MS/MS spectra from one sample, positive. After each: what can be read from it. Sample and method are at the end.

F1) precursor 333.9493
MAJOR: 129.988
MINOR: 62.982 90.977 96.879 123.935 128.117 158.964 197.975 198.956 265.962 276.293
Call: Reads as inorganic or metal-containing ion. (p = 0.80). Retention 13.1 min.

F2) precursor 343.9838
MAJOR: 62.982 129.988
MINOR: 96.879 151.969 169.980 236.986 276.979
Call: Reads as inorganic or metal-containing ion. (p = 0.80). Retention 13.2 min.

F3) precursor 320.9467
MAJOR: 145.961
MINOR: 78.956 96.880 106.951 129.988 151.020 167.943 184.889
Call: Reads as inorganic or metal-containing ion. (p = 0.80). Retention 13.4 min.

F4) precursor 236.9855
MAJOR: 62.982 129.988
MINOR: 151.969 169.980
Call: Reads as inorganic or metal-containing ion. (p = 0.80). Retention 13.6 min.

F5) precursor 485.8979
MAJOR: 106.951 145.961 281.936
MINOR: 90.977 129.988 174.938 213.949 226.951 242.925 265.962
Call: Reads as inorganic or metal-containing ion. (p = 0.80). Retention 14.0 min.

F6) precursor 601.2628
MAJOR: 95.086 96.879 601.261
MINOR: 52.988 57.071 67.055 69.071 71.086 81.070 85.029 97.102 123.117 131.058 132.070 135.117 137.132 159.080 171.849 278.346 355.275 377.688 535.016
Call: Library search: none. No formula scored well. Low-mass fragments fit 135.117 C10H15+, 123.117 C9H15+, 97.102 C7H13+, 95.086 C7H11+, 85.029 C4H5O2+, 81.070 C6H9+. Retention 14.1 min.

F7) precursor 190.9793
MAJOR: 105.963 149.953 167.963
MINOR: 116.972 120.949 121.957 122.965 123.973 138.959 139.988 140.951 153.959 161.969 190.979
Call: Reads as inorganic or metal-containing ion. (p = 0.80). Retention 14.2 min.

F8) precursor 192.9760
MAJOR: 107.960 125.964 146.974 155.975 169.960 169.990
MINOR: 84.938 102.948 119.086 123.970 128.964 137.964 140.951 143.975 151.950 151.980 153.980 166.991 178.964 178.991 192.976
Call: Reads as inorganic or metal-containing ion. (p = 0.80). Retention 14.2 min.

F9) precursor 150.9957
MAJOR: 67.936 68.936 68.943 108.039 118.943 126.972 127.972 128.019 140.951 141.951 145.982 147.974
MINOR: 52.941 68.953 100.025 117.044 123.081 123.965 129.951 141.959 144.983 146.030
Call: Reads as inorganic or metal-containing ion. (p = 0.65). Retention 14.2 min.

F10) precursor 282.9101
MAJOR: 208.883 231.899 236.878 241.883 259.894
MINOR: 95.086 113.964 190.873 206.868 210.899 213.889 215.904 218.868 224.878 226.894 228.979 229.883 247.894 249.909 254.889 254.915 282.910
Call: Reads as inorganic or metal-containing ion. (p = 0.80). Retention 14.2 min.

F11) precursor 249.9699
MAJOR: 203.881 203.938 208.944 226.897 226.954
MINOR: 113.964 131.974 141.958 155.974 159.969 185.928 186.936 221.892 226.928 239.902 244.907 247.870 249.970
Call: Reads as inorganic or metal-containing ion. (p = 0.80). Retention 14.2 min.

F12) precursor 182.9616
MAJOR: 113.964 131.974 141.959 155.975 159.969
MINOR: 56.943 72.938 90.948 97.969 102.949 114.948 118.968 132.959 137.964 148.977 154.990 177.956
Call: Reads as inorganic or metal-containing ion. (p = 0.80). Retention 14.3 min.

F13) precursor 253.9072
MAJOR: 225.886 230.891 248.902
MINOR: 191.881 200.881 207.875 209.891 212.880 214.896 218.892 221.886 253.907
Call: Reads as inorganic or metal-containing ion. (p = 0.80). Retention 14.4 min.

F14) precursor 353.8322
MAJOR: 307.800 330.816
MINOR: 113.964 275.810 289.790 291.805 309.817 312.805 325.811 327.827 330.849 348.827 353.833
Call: Reads as inorganic or metal-containing ion. (p = 0.80). Retention 14.4 min.

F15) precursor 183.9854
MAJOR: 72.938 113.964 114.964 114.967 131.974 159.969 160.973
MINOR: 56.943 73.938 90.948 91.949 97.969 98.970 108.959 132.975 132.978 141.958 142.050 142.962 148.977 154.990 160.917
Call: Reads as inorganic or metal-containing ion. (p = 0.80). Retention 14.5 min.

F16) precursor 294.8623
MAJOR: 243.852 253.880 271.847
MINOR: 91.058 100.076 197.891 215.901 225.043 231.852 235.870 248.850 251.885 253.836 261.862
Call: Reads as inorganic or metal-containing ion. (p = 0.80). Retention 15.2 min.

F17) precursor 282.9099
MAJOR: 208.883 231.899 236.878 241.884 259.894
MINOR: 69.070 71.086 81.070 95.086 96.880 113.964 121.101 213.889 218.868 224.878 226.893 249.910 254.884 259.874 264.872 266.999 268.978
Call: Reads as inorganic or metal-containing ion. (p = 0.80). Retention 15.2 min.

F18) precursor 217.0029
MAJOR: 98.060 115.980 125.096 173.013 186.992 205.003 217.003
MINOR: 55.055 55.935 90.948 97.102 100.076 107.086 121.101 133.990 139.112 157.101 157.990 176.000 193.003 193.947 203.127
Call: Likely iron adduct ion: FeC6H11NO4+. (p = 0.90). Retention 15.8 min.

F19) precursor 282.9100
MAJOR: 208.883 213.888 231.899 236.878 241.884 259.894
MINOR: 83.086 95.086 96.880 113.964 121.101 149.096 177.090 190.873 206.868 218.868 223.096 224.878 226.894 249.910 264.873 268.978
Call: Reads as inorganic or metal-containing ion. (p = 0.80). Retention 15.9 min.

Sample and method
Source given for the study: environmental samples
Extract: PPL solid-phase extraction
Material: algae extract 15% in marine DOM
Method: laboratory 9
Project: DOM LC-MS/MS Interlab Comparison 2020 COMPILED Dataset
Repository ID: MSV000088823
